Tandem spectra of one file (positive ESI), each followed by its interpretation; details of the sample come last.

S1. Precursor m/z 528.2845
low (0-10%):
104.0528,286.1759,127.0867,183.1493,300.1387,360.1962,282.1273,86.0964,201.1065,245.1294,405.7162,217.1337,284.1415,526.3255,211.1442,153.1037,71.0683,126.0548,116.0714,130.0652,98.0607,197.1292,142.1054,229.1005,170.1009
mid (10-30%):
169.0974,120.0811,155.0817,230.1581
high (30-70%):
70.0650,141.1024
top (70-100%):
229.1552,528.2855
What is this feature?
C24H42N5O6S+; most likely C24H41N5O6S as [M+H]+. No structure assigned. Observed at 4.3 min.
Assigned peaks: m/z 70.0650 C4H8N+; m/z 86.0964 C5H12N+; m/z 104.0528 C4H10NS+; m/z 120.0811 C8H10N+; m/z 127.0867 C6H11N2O+; m/z 141.1024 C7H13N2O+; m/z 155.0817 C7H11N2O2+; m/z 169.0974 C8H13N2O2+; m/z 183.1493 C10H19N2O+; m/z 229.1552 C11H21N2O3+; m/z 286.1759 C13H24N3O4+; m/z 528.2855 precursor

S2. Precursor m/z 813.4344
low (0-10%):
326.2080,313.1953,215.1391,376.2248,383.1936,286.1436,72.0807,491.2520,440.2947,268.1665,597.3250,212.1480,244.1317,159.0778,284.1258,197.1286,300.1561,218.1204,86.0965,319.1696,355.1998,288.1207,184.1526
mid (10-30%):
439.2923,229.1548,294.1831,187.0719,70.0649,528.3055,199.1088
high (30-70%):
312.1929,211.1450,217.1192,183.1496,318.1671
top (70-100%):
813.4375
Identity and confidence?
Best ion formula, uncertain: C36H61N8O13+. Observed at 4.4 min.
Assigned peaks: m/z 70.0649 C4H8N+; m/z 72.0807 C4H10N+; m/z 86.0965 C5H12N+; m/z 183.1496 C10H19N2O+; m/z 197.1286 C10H17N2O2+; m/z 215.1391 C10H19N2O3+; m/z 217.1192 C10H13N6+; m/z 229.1548 C11H21N2O3+; m/z 268.1665 C15H24O4+•; m/z 284.1258 C13H14N7O+; m/z 286.1436 C17H20NO3+; m/z 288.1207 C12H14N7O2+; m/z 312.1929 C16H22N7+; m/z 318.1671 C14H20N7O2+; m/z 376.2248 C21H26N7+; m/z 383.1936 C18H23N8O2+; m/z 528.3055 C29H42N3O6+; m/z 813.4375 precursor

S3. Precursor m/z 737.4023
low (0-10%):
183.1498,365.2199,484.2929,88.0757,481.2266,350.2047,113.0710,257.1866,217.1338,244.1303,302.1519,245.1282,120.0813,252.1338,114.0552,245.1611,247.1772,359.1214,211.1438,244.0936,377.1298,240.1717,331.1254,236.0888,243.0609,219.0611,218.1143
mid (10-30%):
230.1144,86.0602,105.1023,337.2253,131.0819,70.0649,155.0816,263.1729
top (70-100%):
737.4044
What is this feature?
Fragments with one fitting formula: 155.0816 C7H11N2O2+, 114.0552 C5H8NO2+, 113.0710 C5H9N2O+, 105.1023 C4H13N2O+, 88.0757 C4H10NO+, 86.0602 C4H8NO+, 70.0649 C4H8N+. Observed at 4.4 min.

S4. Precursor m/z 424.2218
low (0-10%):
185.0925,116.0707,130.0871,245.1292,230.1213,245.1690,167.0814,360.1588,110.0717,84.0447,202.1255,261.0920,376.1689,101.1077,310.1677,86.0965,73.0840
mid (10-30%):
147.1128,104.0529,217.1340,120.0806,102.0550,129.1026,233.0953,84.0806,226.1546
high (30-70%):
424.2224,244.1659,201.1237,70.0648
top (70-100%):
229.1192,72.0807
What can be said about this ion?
Fragments with one fitting formula: 167.0814 C8H11N2O2+, 147.1128 C6H15N2O2+, 129.1026 C6H13N2O+, 120.0806 C8H10N+, 116.0707 C5H10NO2+, 102.0550 C4H8NO2+, 84.0806 C5H10N+, 84.0447 C4H6NO+, 72.0807 C4H10N+, 70.0648 C4H8N+. Observed at 4.6 min.

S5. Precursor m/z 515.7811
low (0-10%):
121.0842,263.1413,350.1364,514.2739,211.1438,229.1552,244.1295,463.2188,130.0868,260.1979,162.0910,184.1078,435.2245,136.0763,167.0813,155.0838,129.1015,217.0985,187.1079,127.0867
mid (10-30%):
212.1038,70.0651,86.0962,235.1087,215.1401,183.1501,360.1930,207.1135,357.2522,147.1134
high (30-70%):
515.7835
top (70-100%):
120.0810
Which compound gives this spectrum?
Fragments with one fitting formula: 120.0810 C8H10N+, 86.0962 C5H12N+, 70.0651 C4H8N+. Observed at 4.7 min.

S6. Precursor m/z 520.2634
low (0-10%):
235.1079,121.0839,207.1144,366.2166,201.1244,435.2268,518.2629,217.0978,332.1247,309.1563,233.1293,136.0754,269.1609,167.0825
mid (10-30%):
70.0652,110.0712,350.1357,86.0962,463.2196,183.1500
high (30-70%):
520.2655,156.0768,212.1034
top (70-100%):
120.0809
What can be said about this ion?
Fragments with one fitting formula: 120.0809 C8H10N+, 110.0712 C5H8N3+, 86.0962 C5H12N+, 70.0652 C4H8N+. Observed at 4.7 min.

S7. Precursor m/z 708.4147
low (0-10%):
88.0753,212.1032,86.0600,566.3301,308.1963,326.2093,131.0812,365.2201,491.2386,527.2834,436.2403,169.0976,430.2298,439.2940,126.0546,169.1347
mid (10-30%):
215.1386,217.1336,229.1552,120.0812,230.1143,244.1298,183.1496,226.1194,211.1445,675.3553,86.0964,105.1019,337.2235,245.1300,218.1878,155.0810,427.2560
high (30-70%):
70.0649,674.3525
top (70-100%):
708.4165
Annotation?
Fragments with one fitting formula: 131.0812 C5H11N2O2+, 126.0546 C6H8NO2+, 120.0812 C8H10N+, 105.1019 C4H13N2O+, 88.0753 C4H10NO+, 86.0964 C5H12N+, 86.0600 C4H8NO+, 70.0649 C4H8N+. Observed at 4.7 min.

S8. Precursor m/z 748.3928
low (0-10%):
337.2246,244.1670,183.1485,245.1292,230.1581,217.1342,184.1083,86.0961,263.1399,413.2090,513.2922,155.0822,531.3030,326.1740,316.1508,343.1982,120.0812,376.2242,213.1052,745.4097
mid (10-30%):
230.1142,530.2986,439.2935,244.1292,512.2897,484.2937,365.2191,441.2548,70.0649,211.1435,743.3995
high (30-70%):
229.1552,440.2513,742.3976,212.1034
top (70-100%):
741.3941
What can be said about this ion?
Fragments with one fitting formula: 86.0961 C5H12N+, 70.0649 C4H8N+. Observed at 4.8 min.

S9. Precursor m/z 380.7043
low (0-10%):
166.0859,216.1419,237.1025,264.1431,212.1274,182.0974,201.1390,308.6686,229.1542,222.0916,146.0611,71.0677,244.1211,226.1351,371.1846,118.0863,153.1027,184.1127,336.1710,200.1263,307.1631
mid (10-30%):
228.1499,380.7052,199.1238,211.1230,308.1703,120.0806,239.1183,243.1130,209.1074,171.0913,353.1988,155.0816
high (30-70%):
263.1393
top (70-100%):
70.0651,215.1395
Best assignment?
Fragments with one fitting formula: 171.0913 C11H11N2+, 155.0816 C7H11N2O2+, 120.0806 C8H10N+, 70.0651 C4H8N+. Observed at 5.0 min.

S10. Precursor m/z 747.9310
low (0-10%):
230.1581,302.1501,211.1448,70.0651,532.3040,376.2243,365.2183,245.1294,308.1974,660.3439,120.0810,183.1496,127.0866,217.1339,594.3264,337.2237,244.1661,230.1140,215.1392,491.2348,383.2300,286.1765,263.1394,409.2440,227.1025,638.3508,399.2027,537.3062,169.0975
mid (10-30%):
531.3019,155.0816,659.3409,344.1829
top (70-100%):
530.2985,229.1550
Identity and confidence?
Fragments with one fitting formula: 155.0816 C7H11N2O2+, 120.0810 C8H10N+, 70.0651 C4H8N+. Observed at 5.0 min.

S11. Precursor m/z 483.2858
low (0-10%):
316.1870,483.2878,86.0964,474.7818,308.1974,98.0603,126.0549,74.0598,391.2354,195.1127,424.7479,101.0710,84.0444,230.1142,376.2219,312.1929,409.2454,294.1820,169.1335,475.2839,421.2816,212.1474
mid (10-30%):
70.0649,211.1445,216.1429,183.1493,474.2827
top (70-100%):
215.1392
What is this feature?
Fragments with one fitting formula: 86.0964 C5H12N+, 70.0649 C4H8N+. Observed at 5.3 min.

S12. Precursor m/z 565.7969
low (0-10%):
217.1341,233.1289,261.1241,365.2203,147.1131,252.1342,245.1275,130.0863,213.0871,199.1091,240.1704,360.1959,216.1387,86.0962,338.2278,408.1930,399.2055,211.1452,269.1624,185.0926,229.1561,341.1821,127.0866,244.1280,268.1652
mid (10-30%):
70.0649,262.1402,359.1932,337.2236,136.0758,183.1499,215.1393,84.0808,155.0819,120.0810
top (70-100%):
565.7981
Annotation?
Fragments with one fitting formula: 147.1131 C6H15N2O2+, 136.0758 C8H10NO+, 130.0863 C6H12NO2+, 127.0866 C6H11N2O+, 120.0810 C8H10N+, 86.0962 C5H12N+, 84.0808 C5H10N+, 70.0649 C4H8N+. Observed at 5.5 min.

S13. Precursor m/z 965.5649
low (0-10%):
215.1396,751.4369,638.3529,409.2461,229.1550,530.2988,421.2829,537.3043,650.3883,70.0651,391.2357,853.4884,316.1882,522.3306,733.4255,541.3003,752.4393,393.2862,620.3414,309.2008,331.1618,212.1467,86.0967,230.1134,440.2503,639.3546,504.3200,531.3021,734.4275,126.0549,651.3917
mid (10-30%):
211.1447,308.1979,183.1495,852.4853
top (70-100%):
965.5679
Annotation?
[M+H]+ of C45H76N10O13; a weak lead is CCC(C)C(N)C(=O)N1CCCC1C(=O)N1CCCC1C(=O)NC(CC(C)C)C(=O)NC(C(=O)NC(CCC(N)=O)C(=O)NC(C(=O)N1CCCC1C(=O)NC(C(=O)O)C(C)C)C(C)O)C(C)O or something close to it. Class: Polypeptides. Observed at 5.5 min.
Ranked candidates for C45H76N10O13 [M+H]+: 0.51 CCC(C)C(N)C(=O)N1CCCC1C(=O)N1CCCC1C(=O)NC(CC(C)C)C(=O)NC(C(=O)NC(CCC(N)=O)C(=O)NC(C(=O)N1CCCC1C(=O)NC(C(=O)O)C(C)C)C(C)O)C(C)O; 0.49 something else
Assigned peaks: m/z 70.0651 C4H8N+; m/z 86.0967 C5H12N+; m/z 126.0549 C6H8NO2+; m/z 183.1495 C10H19N2O+; m/z 211.1447 C11H19N2O2+; m/z 215.1396 C10H19N2O3+; m/z 229.1550 C11H21N2O3+; m/z 230.1134 C9H16N3O4+; m/z 316.1882 C15H22N7O+; m/z 393.2862 C21H37N4O3+; m/z 852.4853 C44H66N7O10+; m/z 965.5679 precursor

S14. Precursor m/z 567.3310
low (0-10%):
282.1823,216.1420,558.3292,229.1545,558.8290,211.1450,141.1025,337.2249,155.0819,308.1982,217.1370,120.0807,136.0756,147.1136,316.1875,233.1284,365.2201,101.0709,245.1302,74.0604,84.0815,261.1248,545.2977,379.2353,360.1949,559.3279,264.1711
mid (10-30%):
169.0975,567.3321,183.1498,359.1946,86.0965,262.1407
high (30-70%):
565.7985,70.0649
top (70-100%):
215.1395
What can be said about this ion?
Fragments with one fitting formula: 141.1025 C7H13N2O+, 136.0756 C8H10NO+, 120.0807 C8H10N+, 86.0965 C5H12N+, 70.0649 C4H8N+. Observed at 5.5 min.

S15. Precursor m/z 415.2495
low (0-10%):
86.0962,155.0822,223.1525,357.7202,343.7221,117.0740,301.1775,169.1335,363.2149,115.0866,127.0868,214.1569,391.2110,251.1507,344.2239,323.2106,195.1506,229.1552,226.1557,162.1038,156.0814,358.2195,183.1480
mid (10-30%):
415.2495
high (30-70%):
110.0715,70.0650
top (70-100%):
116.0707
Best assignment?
Fragments with one fitting formula: 116.0707 C5H10NO2+, 86.0962 C5H12N+, 70.0650 C4H8N+. Observed at 5.5 min.

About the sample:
Organism or sample type: Burkholderia
Instrument: impact
This injection: time: 24 h; medium: LB; extract: solid-phase extraction; strain: Burkholderia cenocepacia K56-2
Data set: Burkholderia trimethoprim LB
Keywords: Burkholderia, Trimethoprim
